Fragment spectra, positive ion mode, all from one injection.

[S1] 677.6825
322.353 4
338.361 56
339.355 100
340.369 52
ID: Best ion formula, uncertain: C44H87N2O2+. What was isolated is the M+2 isotope of that ion. It comes off at 37.3 min.

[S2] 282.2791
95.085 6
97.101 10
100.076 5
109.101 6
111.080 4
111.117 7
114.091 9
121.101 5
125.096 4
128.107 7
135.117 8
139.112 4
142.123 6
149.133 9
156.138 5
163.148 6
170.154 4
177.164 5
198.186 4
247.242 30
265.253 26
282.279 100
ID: Tentatively the lipid FA 18:1 amide (C18H35NO, [M+H]+). It comes off at 37.4 min.
Peaks: 95.085 C7H11+ (loss of C11H25NO); 97.101 C7H13+ (loss of C11H23NO); 100.076 C5H10NO+ (loss of C13H26); 109.101 C8H13+ (loss of C10H23NO); 111.080 C7H11O+ (loss of C11H25N); 111.117 C8H15+ (loss of C10H21NO); 114.091 C6H12NO+ (loss of C12H24); 121.101 C9H13+ (loss of C9H23NO); 125.096 C8H13O+ (loss of C10H23N); 128.107 C7H14NO+ (loss of C11H22); 135.117 C10H15+ (loss of C8H21NO); 139.112 C9H15O+ (loss of C9H21N); 142.123 C8H16NO+ (loss of C10H20); 149.133 C11H17+ (loss of C7H19NO); 156.138 C9H18NO+ (loss of C9H18); 170.154 C10H20NO+ (loss of C8H16); 198.186 C12H24NO+ (loss of C6H12); 247.242 C18H31+ (loss of H2O + NH3); 265.253 C18H33O+ (loss of NH3); 282.279 precursor

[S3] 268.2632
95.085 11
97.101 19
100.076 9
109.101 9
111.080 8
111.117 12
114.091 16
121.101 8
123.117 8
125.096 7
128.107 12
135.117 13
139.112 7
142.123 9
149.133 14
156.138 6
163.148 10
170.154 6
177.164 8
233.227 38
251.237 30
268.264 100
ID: Tentatively the lipid FA 17:1 amide (C17H33NO, [M+H]+). It comes off at 37.5 min.
Peaks: 95.085 C7H11+ (loss of C10H23NO); 97.101 C7H13+ (loss of C10H21NO); 100.076 C5H10NO+ (loss of C12H24); 109.101 C8H13+ (loss of C9H21NO); 111.080 C7H11O+ (loss of C10H23N); 111.117 C8H15+ (loss of C9H19NO); 114.091 C6H12NO+ (loss of C11H22); 121.101 C9H13+ (loss of C8H21NO); 123.117 C9H15+ (loss of C8H19NO); 125.096 C8H13O+ (loss of C9H21N); 128.107 C7H14NO+ (loss of C10H20); 135.117 C10H15+ (loss of C7H19NO); 139.112 C9H15O+ (loss of C8H19N); 142.123 C8H16NO+ (loss of C9H18); 156.138 C9H18NO+ (loss of C8H16); 170.154 C10H20NO+ (loss of C7H14); 233.227 C17H29+ (loss of H2O + NH3); 251.237 C17H31O+ (loss of NH3); 268.264 precursor

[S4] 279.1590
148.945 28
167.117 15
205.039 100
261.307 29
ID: Composition C16H23O4+; not identified further. A better scan would help confirm this. Some main peaks are unassigned, so the spectrum may be mixed. It comes off at 37.7 min.

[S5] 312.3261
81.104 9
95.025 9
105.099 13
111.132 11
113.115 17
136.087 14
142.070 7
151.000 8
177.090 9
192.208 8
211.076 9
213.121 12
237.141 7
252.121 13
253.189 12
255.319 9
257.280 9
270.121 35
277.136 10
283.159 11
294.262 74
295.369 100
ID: Composition C20H42NO+; not identified further. A better scan would help confirm this. Some main peaks are unassigned, so the spectrum may be mixed. It comes off at 37.9 min.

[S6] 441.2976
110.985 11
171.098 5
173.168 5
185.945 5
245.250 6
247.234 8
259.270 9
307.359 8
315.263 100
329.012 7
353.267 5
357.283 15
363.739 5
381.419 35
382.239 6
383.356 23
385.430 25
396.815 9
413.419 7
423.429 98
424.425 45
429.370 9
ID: Best ion formula, uncertain: C26H42NaO4+. This ion alone may not settle the call. It comes off at 38.0 min.

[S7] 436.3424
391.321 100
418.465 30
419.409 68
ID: Composition C26H46NO4+; not identified further. A better scan would help confirm this. It comes off at 38.1 min.
Peaks: 391.321 C25H43O3+ (loss of CH3NO)

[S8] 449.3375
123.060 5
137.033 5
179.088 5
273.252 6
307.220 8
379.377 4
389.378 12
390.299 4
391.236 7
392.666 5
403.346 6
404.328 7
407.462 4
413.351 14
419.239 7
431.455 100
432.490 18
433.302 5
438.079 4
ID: Best ion formula, uncertain: C26H45N2O4+. A better scan would help confirm this. Some main peaks are unassigned, so the spectrum may be mixed. It comes off at 38.1 min.

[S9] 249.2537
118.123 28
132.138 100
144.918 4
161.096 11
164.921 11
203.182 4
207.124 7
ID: By mass alone: 132.138 C7H18NO+, 118.123 C6H16NO+. No confident formula. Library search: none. It comes off at 38.2 min.

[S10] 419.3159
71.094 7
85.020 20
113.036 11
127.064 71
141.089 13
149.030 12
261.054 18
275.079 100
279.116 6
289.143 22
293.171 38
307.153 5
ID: Composition C26H43O4+; not identified further. A better scan would help confirm this. Some main peaks are unassigned, so the spectrum may be mixed. It comes off at 38.3 min.

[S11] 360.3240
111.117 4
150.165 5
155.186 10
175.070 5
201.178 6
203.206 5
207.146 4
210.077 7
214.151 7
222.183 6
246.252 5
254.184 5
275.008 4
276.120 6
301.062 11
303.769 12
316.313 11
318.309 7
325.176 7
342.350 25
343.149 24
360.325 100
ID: Best ion formula, uncertain: C24H42NO+. A better scan would help confirm this. It comes off at 38.3 min.

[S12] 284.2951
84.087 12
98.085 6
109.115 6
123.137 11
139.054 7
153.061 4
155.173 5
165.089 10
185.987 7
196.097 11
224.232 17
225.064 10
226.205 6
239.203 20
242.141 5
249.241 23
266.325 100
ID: Best ion formula, uncertain: C18H38NO+. Some main peaks are unassigned, so the spectrum may be mixed. It comes off at 38.5 min.

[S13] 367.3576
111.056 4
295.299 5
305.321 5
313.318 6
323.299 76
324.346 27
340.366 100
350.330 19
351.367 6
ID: Composition C24H47O2+; not identified further. A better scan would help confirm this. Some main peaks are unassigned, so the spectrum may be mixed. It comes off at 38.5 min.

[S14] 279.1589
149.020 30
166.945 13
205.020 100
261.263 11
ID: Composition C16H23O4+; not identified further. A better scan would help confirm this. Some main peaks are unassigned, so the spectrum may be mixed. It comes off at 38.8 min.

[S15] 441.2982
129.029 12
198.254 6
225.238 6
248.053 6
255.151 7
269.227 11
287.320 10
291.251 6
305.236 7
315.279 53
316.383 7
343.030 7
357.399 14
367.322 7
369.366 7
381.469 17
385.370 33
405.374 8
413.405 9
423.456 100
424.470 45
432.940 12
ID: Best ion formula, uncertain: C26H42NaO4+. This ion alone may not settle the call. It comes off at 39.1 min.

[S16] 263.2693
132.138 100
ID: Best ion formula, uncertain: C14H35N2O2+. It comes off at 39.1 min.
Peaks: 132.138 C7H18NO+ (loss of C7H17NO)

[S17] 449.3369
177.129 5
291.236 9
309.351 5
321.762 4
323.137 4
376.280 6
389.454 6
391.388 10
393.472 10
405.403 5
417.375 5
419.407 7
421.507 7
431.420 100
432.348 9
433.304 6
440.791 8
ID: Best ion formula, uncertain: C26H45N2O4+. A better scan would help confirm this. Some main peaks are unassigned, so the spectrum may be mixed. It comes off at 39.2 min.

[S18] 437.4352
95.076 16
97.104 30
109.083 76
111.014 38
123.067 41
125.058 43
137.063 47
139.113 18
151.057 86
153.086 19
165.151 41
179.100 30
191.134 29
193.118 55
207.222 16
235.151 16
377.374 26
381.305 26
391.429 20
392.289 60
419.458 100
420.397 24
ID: Composition C29H57O2+; not identified further. A better scan would help confirm this. Some main peaks are unassigned, so the spectrum may be mixed. It comes off at 39.3 min.

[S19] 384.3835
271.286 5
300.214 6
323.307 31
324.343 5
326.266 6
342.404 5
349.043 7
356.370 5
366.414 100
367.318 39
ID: Best ion formula, uncertain: C24H50NO2+. Some main peaks are unassigned, so the spectrum may be mixed. It comes off at 39.3 min.

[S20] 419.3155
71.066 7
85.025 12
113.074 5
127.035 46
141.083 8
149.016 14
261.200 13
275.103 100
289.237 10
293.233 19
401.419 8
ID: Composition C26H43O4+; not identified further. A better scan would help confirm this. Some main peaks are unassigned, so the spectrum may be mixed. It comes off at 39.3 min.

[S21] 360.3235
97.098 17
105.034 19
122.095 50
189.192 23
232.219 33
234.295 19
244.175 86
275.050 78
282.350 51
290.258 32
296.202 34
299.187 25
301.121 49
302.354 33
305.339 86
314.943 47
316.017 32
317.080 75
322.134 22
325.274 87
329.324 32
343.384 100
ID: Composition C22H43NNaO+; not identified further. This ion alone may not settle the call. Some main peaks are unassigned, so the spectrum may be mixed. It comes off at 39.3 min.

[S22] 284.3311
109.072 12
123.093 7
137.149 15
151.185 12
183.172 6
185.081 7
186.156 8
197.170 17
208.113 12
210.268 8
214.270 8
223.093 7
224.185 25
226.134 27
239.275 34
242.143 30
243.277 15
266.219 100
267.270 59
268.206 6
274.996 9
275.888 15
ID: Best ion formula, uncertain: C19H42N+. Some main peaks are unassigned, so the spectrum may be mixed. It comes off at 39.5 min.

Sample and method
Organism or sample type: Homo sapiens
Instrument: LTQ Orbitrap Velos
Study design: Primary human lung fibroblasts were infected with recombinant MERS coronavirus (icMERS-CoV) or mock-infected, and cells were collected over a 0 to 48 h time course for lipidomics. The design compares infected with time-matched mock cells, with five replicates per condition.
Time: 12 h
Method: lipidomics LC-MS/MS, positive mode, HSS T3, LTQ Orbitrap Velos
Treatment: mock infection (no virus)
Material: primary lung fibroblasts
Study: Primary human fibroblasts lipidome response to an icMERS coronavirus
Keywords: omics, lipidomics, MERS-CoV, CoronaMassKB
